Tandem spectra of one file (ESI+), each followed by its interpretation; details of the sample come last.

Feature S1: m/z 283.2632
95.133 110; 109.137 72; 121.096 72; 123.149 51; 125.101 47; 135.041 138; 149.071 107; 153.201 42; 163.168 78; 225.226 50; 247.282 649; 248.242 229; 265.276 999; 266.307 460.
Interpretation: Ion formula probably C18H35O2+. Much of the strong signal is not assigned to this ion. Observed at 1486 s.

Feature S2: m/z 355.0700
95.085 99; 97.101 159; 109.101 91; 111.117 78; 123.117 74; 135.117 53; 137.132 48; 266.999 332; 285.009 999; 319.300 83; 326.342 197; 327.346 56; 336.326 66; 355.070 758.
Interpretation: Likely siloxane background ion. Confidence 0.95. Observed at 1507 s.

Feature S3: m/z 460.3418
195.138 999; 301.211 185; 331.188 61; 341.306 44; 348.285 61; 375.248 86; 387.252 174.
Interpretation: Ion formula probably C28H46NO4+. This scan alone may not settle the call. Confidence 0.87. Observed at 1517 s.
Peak assignments: 195.138: C12H19O2+; 341.306: C21H41O3+; 387.252: C24H35O4+
Candidates for C28H42O4 [M+NH4]+, with the chance of each: CC(C)(C)c1cc(OOc2cc(C(C)(C)C)c(O)c(C(C)(C)C)c2)cc(C(C)(C)C)c1O, p=17%; not listed, p=83%

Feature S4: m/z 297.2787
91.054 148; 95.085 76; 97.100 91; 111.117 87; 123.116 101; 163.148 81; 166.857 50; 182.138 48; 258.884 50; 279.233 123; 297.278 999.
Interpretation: Ion formula probably C19H37O2+. Confidence 0.76. Observed at 1540 s.
Peak assignments: 91.054: C7H7+; 95.085: C7H11+; 97.100: C7H13+; 111.117: C8H15+; 123.116: C9H15+; 163.148: C12H19+; 297.278: C19H37O2+ (precursor)
Candidates for C19H36O2 [M+H]+, with the chance of each: 11Z-Heptadecenyl acetate, CCCCCC=CCCCCCCCCCCOC(C)=O, p=12%; not listed, p=88%

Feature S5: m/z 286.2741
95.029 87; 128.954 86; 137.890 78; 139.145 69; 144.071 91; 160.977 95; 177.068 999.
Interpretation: Ion formula probably C17H36NO2+. Observed at 1558 s.

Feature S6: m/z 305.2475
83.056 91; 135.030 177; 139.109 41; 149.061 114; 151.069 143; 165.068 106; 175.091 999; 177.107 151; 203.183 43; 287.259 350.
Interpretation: Composition C20H33O2+; not identified further. This scan alone may not settle the call. Much of the strong signal is not assigned to this ion. Observed at 1575 s.

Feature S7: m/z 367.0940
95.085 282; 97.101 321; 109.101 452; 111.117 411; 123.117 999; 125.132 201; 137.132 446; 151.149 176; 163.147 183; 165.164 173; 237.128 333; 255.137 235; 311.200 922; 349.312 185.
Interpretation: Small ions: 165.164 C12H21+, 137.132 C10H17+, 125.132 C9H17+, 123.117 C9H15+, 111.117 C8H15+, 109.101 C8H13+, 97.101 C7H13+, 95.085 C7H11+. No confident formula. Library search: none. Observed at 1576 s.

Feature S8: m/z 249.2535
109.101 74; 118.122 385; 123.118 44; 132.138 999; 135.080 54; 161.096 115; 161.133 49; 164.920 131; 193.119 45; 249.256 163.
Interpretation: Small ions: 132.138 C7H18NO+, 118.122 C6H16NO+. No confident formula. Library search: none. Observed at 1584 s.

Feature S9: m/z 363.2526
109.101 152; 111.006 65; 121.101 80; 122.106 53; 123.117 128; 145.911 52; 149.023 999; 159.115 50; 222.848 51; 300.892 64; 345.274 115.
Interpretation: Likely formula C22H34O4 ([M+H]+, ion C22H35O4+). Confidence 0.85. Observed at 1602 s.
Peak assignments: 109.101: C8H13+; 121.101: C9H13+; 123.117: C9H15+; 149.023: C8H5O3+

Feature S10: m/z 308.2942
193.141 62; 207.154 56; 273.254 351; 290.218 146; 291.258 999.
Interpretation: Composition C20H38NO+; not identified further. This scan alone may not settle the call. Observed at 1606 s.

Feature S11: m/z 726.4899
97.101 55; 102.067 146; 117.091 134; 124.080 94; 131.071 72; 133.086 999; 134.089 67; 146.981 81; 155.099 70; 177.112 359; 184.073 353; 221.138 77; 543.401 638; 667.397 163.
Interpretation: Small ions: 133.086 C6H13O3+, 131.071 C6H11O3+, 117.091 C6H13O2+, 97.101 C7H13+. No confident formula. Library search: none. Observed at 1611 s.

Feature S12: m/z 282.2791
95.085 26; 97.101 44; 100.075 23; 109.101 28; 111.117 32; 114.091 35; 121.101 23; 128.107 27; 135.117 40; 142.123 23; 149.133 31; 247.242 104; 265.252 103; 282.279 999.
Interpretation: A weak lead: FA 18:1 amide, C18H35NO, [M+H]+. Confidence 0.53. Observed at 1614 s.
Peak assignments: 95.085: C7H11+; 97.101: C7H13+; 100.075: C5H10NO+; 109.101: C8H13+; 111.117: C8H15+; 114.091: C6H12NO+; 121.101: C9H13+; 128.107: C7H14NO+; 135.117: C10H15+; 142.123: C8H16NO+; 149.133: C11H17+; 247.242: C18H31+; 265.252: C18H33O+; 282.279: C18H36NO+ (precursor)

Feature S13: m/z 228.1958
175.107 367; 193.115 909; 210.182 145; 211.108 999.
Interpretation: Composition C13H26NO2+; not identified further. This scan alone may not settle the call. Much of the strong signal is not assigned to this ion. Observed at 1619 s.

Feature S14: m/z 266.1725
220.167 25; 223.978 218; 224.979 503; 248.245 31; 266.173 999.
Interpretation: Ion formula probably C13H25NNaO3+. Another ion of the same compound would help confirm this. Observed at 1632 s.

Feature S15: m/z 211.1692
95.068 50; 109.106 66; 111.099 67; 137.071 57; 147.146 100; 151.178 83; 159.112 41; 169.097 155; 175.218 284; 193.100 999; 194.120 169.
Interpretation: Ion formula probably C13H23O2+. This scan alone may not settle the call. Much of the strong signal is not assigned to this ion. Observed at 1641 s.

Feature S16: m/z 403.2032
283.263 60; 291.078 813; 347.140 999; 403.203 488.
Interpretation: Ion formula probably C23H32O4P+. Confidence 0.60. Observed at 1649 s.
Peak assignments: 291.078: C15H16O4P+; 347.140: C19H24O4P+; 403.203: C23H32O4P+ (precursor)
Candidates for C23H31O4P [M+H]+, with the chance of each: Cc1cc2c(c(C(C)(C)C)c1)OP(=O)(O)Oc1c(cc(C)cc1C(C)(C)C)C2, p=16%; not listed, p=84%

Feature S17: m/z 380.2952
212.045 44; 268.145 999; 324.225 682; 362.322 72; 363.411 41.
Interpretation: Composition C26H38NO+; not identified further. This scan alone may not settle the call. Much of the strong signal is not assigned to this ion. Observed at 1668 s.

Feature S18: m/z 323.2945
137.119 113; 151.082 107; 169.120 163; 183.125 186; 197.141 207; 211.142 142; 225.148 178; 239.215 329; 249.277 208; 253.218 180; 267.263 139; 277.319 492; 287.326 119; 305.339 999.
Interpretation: Composition C21H39O2+; not identified further. This scan alone may not settle the call. Much of the strong signal is not assigned to this ion. Observed at 1683 s.

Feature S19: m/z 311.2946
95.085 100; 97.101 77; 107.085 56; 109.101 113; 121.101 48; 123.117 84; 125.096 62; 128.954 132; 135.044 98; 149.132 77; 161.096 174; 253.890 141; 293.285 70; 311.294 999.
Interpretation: Likely formula C20H38O2 ([M+H]+, ion C20H39O2+). Confidence 0.74. Observed at 1685 s.
Peak assignments: 95.085: C7H11+; 97.101: C7H13+; 107.085: C8H11+; 109.101: C8H13+; 121.101: C9H13+; 123.117: C9H15+; 125.096: C8H13O+; 149.132: C11H17+; 293.285: C20H37O+; 311.294: C20H39O2+ (precursor)

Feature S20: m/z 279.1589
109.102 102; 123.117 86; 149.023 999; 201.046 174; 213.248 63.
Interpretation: Likely formula C16H22O4 ([M+H]+, ion C16H23O4+). Likely class: Benzene and substituted derivatives. Confidence 0.88. Observed at 1699 s.
Peak assignments: 109.102: C8H13+; 123.117: C9H15+; 149.023: C8H5O3+
Candidates for C16H22O4 [M+H]+, with the chance of each: Dibutyl phthalate, CCCCOC(=O)c1ccccc1C(=O)OCCCC, p=30%; Diisobutyl phthalate, CC(C)COC(=O)c1ccccc1C(=O)OCC(C)C, p=6%; Octyl hydrogen phthalate, CCCCCCCCOC(=O)c1ccccc1C(=O)O, p=5%; not listed, p=59%

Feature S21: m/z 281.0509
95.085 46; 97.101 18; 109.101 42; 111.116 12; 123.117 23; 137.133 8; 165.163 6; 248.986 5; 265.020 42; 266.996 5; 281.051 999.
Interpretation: No confident formula. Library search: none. Observed at 1703 s.

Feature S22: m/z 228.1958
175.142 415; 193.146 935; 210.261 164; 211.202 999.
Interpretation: Composition C13H26NO2+; not identified further. This scan alone may not settle the call. Much of the strong signal is not assigned to this ion. Observed at 1716 s.

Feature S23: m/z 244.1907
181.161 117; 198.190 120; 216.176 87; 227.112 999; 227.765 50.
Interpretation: Ion formula probably C13H26NO3+. Much of the strong signal is not assigned to this ion. Observed at 1718 s.

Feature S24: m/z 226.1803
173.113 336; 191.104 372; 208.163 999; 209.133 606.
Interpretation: Composition C13H24NO2+; not identified further. This scan alone may not settle the call. Much of the strong signal is not assigned to this ion. Observed at 1719 s.

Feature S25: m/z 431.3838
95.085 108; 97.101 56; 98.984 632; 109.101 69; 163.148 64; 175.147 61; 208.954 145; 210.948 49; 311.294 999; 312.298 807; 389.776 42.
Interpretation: Small ions: 163.148 C12H19+, 109.101 C8H13+, 97.101 C7H13+, 95.085 C7H11+. No confident formula. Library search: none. Observed at 1733 s.

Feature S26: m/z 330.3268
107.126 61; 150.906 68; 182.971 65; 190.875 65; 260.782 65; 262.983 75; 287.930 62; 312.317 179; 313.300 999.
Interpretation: Losses from the precursor: NH3 to 313.300, H2O to 312.317. No confident formula. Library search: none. Observed at 1736 s.

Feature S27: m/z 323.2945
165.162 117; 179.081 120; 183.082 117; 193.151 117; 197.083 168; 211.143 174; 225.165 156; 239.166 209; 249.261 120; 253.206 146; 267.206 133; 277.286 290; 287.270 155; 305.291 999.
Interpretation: Composition C21H39O2+; not identified further. This scan alone may not settle the call. Much of the strong signal is not assigned to this ion. Observed at 1742 s.

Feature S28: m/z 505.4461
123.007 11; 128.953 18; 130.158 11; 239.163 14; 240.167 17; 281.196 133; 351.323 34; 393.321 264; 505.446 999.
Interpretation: Ranked ion formulas (unconfirmed): C29H61O6+ 0.44. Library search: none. Observed at 1743 s.

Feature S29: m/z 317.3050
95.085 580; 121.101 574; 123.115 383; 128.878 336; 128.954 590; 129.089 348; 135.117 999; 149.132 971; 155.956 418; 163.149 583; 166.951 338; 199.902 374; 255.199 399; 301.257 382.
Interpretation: Ion formula probably C19H41O3+. Observed at 1751 s.

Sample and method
Species: Homo sapiens
Mass spectrometer: LTQ Orbitrap Velos
Run details: method: lipidomics LC-MS/MS, positive mode, HSS T3, LTQ Orbitrap Velos; material: primary lung fibroblasts; treatment: icMERS-CoV infection; time: 24 h
Dataset: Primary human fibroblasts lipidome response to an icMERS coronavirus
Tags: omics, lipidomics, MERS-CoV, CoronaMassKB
